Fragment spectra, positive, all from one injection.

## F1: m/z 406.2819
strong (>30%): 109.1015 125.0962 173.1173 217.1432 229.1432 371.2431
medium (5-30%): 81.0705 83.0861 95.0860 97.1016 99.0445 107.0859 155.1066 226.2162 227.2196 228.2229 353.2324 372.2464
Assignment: Small ions: 125.0962 C8H13O+, 109.1015 C8H13+, 107.0859 C8H11+, 99.0445 C5H7O2+, 97.1016 C7H13+, 95.0860 C7H11+, 83.0861 C6H11+, 81.0705 C6H9+. Retention time: 249 s.

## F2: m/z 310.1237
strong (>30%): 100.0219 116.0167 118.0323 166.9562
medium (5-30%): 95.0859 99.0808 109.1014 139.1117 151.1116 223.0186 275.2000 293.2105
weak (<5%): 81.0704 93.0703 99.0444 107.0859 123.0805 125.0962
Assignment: Small ions: 109.1014 C8H13+, 99.0808 C6H11O+, 95.0859 C7H11+. Retention time: 251 s.

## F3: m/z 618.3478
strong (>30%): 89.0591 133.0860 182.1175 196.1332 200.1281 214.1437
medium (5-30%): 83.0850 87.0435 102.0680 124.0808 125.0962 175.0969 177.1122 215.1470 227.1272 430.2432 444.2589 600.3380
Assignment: Tentative formulas, best first: C30H52NO12+ 0.89. If right, neutral C30H51NO12, [M+H]+. If C30H52NO12+: assigned ions: 600.3380 C30H50NO11+, 444.2589 C22H38NO8+, 430.2432 C21H36NO8+, 227.1272 C12H19O4+, 214.1437 C11H20NO3+, 200.1281 C10H18NO3+, 196.1332 C11H18NO2+, 182.1175 C10H16NO2+, 177.1122 C8H17O4+, 175.0969 C8H15O4+, 125.0962 C8H13O+, 89.0591 C4H9O2+, 87.0435 C4H7O2+, 83.0850 C6H11+. Losses from the precursor: H2O to 600.3380. Retention time: 249 s.

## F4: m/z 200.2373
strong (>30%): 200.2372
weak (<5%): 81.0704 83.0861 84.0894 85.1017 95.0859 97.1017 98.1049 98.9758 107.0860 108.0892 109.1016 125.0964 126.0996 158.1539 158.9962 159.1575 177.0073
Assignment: Best ion formula, uncertain: C13H30N+. May be an in-source fragment. Retention time: 243 s.

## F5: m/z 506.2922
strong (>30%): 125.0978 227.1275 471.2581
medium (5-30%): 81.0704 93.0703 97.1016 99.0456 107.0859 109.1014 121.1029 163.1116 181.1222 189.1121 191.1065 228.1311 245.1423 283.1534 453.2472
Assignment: Small ions: 109.1014 C8H13+, 107.0859 C8H11+, 97.1016 C7H13+, 93.0703 C7H9+, 81.0704 C6H9+. Retention time: 250 s.

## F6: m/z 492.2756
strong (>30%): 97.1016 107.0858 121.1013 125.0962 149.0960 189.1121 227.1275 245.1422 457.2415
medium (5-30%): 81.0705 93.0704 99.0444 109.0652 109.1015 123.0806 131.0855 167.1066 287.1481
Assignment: Small ions: 131.0855 C10H11+, 125.0962 C8H13O+, 123.0806 C8H11O+, 121.1013 C9H13+, 109.1015 C8H13+, 109.0652 C7H9O+, 107.0858 C8H11+, 99.0444 C5H7O2+, 97.1016 C7H13+, 93.0704 C7H9+, 81.0705 C6H9+. Retention time: 250 s.

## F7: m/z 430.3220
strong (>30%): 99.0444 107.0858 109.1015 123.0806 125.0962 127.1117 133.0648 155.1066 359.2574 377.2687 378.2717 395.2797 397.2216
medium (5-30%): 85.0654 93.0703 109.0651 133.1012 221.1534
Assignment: Small ions: 125.0962 C8H13O+, 123.0806 C8H11O+, 109.1015 C8H13+, 109.0651 C7H9O+, 107.0858 C8H11+, 99.0444 C5H7O2+, 93.0703 C7H9+, 85.0654 C5H9O+. Retention time: 247 s.

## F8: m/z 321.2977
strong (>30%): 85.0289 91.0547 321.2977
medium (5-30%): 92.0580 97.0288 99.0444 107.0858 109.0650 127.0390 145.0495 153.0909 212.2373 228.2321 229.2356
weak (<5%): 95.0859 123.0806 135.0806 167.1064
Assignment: Small ions: 109.0650 C7H9O+, 107.0858 C8H11+, 99.0444 C5H7O2+, 97.0288 C5H5O2+, 95.0859 C7H11+, 91.0547 C7H7+, 85.0289 C4H5O2+. Retention time: 245 s.

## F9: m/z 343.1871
strong (>30%): 83.0861 [C6H11+] 98.9846 [H4O4P+] 101.0965 [C6H13O+] 124.9999 [C2H6O4P+] 143.0104 [C2H8O5P+] 199.0730 [C6H16O5P+] 243.0991 [C8H20O6P+] 291.1950
medium (5-30%): 81.0705 [C6H9+] 93.0704 [C7H9+] 95.0860 [C7H11+] 107.0859 [C8H11+] 109.1015 [C8H13+] 121.1012 [C9H13+] 125.0962 [C8H13O+] 167.1065 [C10H15O2+] 273.1847 309.2051
Assignment: C14H32O7P+; most likely C14H31O7P as [M+H]+. No structure assigned. Likely class: Organic phosphoric acids and derivatives. Another ion of the same compound would help confirm this. (p = 0.86). Retention time: 248 s.

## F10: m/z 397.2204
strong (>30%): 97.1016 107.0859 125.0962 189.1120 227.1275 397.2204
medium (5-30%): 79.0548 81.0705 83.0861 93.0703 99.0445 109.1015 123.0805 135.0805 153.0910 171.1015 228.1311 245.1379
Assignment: Tentative formulas, best first: C21H33O7+ 0.14. Small ions: 135.0805 C9H11O+, 125.0962 C8H13O+, 123.0805 C8H11O+, 109.1015 C8H13+, 107.0859 C8H11+, 99.0445 C5H7O2+, 97.1016 C7H13+, 93.0703 C7H9+, 83.0861 C6H11+, 81.0705 C6H9+, 79.0548 C6H7+. Retention time: 244 s.

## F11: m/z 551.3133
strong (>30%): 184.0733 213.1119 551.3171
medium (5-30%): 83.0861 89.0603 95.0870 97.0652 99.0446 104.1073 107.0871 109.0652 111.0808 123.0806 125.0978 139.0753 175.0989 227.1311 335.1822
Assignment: Small ions: 123.0806 C8H11O+, 111.0808 C7H11O+, 109.0652 C7H9O+, 104.1073 C5H14NO+, 99.0446 C5H7O2+, 97.0652 C6H9O+, 89.0603 C4H9O2+, 83.0861 C6H11+. Retention time: 244 s.

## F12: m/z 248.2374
strong (>30%): 91.0547 [C7H7+] 248.2371 [C17H30N+ precursor]
medium (5-30%): 137.0597 156.1747 [C10H22N+ (loss of C7H8)]
weak (<5%): 92.0581 99.0443 107.0858 [C8H11+] 109.0650 121.0650 124.0873 135.0805 145.1011 149.0962 157.1784 161.0958 191.1063 207.1378 231.1381
Assignment: Tentatively Benzyl-dimethyl-octylammonium, CCCCCCCC[N+](C)(C)Cc1ccccc1 (C17H30N, [M]+). Likely class: Benzene and substituted derivatives. A better scan would help confirm this. (p = 0.59). Retention time: 248 s.
Structure candidates for C17H30N [M]+, most likely first: Benzyl-dimethyl-octylammonium, CCCCCCCC[N+](C)(C)Cc1ccccc1 59% | not listed 41%

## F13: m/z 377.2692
strong (>30%): 81.0704 [C6H9+] 85.0654 [C5H9O+] 93.0703 [C7H9+] 95.0860 [C7H11+] 99.0444 [C5H7O2+] 107.0858 [C8H11+] 109.0651 [C7H9O+] 109.1014 [C8H13+] 121.1013 [C9H13+] 123.0806 [C8H11O+] 125.0962 [C8H13O+] 127.1119 [C8H15O+] 133.1011 147.1168 [C11H15+] 149.0962 [C10H13O+] 155.1067 [C9H15O2+] 189.1272 [C13H17O+] 209.1172 [C12H17O3+]
Assignment: Best ion formula, uncertain: C23H37O4+. A better scan would help confirm this. (p = 0.66). Retention time: 248 s.

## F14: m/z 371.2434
strong (>30%): 97.1016 [C7H13+] 107.0859 [C8H11+] 109.1015 [C8H13+] 125.0963 [C8H13O+] 173.1174 [C9H17O3+] 229.1431 [C12H21O4+] 371.2421 [C20H35O6+ precursor]
medium (5-30%): 79.0548 [C6H7+] 81.0705 [C6H9+] 83.0861 [C6H11+] 93.0704 [C7H9+] 95.0860 [C7H11+] 99.0444 [C5H7O2+] 111.0807 [C7H11O+] 119.0859 [C9H11+] 123.0822 155.1065 [C9H15O2+] 199.1328 [C11H19O3+]
Assignment: Best ion formula, uncertain: C20H35O6+. A better scan would help confirm this. (p = 0.74). Retention time: 247 s.

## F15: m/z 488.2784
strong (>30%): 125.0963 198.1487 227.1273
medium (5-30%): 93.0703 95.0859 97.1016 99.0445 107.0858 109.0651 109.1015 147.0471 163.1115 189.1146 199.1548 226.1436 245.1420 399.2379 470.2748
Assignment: Tentative formulas, best first: C23H42N3O6S+ 0.31. Small ions: 125.0963 C8H13O+, 109.1015 C8H13+, 109.0651 C7H9O+, 107.0858 C8H11+, 99.0445 C5H7O2+, 97.1016 C7H13+, 95.0859 C7H11+, 93.0703 C7H9+. Retention time: 250 s.

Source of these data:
Listed for the study as a whole: Homo sapiens, environmental samples
Mass spectrometer: Orbitrap (Q-Exactive)
Preparation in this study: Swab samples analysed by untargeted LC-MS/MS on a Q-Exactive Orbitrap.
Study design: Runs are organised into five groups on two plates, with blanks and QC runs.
Material: swab
